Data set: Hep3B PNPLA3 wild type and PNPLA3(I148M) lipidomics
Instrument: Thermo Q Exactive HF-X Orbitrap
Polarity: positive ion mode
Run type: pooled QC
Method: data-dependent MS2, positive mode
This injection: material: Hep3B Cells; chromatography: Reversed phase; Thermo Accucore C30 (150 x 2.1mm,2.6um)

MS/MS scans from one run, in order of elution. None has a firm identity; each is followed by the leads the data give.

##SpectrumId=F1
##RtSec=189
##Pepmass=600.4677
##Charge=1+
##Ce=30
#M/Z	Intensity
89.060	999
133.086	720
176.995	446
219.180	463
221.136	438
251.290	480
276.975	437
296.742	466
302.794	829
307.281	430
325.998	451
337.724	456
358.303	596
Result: [M+NH4]+ of C30H62O10: Polidocanol, CCCCCCCCCCCCOCCOCCOCCOCCOCCOCCOCCOCCOCCO, or an isomer much like it. Some main peaks are unassigned, so the spectrum may be mixed.

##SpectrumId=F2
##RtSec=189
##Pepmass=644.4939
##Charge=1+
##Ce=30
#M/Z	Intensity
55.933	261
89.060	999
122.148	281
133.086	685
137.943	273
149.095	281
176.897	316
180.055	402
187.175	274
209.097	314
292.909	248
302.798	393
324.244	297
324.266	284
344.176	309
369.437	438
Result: Best ion formula, uncertain: C32H70NO11+.

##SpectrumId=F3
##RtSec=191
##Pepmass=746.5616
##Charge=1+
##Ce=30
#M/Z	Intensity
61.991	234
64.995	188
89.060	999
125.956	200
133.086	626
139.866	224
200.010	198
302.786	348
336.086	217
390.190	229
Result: Best ion formula, uncertain: C37H80NO13+. Estimated probability 0.55.
Possible structures for C37H76O13 [M+NH4]+ (probability): CCCCCCCCCCCCCOCCOCCOCCOCCOCCOCCOCCOCCOCCOCCOCCOCCO (16%); not listed (84%)
Annotated peaks: 390.190 C18H30O9+•; 133.086 C6H13O3+; 89.060 C4H9O2+

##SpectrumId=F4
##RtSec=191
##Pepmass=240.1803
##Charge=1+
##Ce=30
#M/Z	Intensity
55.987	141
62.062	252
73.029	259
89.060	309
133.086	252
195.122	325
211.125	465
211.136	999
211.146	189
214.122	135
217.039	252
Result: Composition C10H26NO5+; not identified further. A better scan would help confirm this. Some main peaks are unassigned, so the spectrum may be mixed.

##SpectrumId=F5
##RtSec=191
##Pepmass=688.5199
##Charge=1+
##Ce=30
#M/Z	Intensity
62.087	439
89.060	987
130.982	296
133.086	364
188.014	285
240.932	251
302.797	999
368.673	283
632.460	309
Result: Best ion formula, uncertain: C34H74NO12+. Some main peaks are unassigned, so the spectrum may be mixed.

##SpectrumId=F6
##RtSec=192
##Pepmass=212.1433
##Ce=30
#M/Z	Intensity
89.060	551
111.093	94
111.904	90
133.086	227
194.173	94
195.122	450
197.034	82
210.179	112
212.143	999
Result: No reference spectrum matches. Formula: undetermined. The spectrum may be mixed.

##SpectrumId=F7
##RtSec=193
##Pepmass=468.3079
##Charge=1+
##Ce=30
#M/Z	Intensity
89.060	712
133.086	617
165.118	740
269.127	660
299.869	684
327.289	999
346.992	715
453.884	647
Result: Best ion formula, uncertain: C22H47NO7P+. Some main peaks are unassigned, so the spectrum may be mixed. The spectrum may be mixed.

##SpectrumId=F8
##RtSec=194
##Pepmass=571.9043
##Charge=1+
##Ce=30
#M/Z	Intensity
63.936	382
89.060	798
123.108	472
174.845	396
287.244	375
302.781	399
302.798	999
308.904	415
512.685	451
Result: Reads as inorganic or metal-containing ion. Estimated probability 0.65. The spectrum may be mixed.
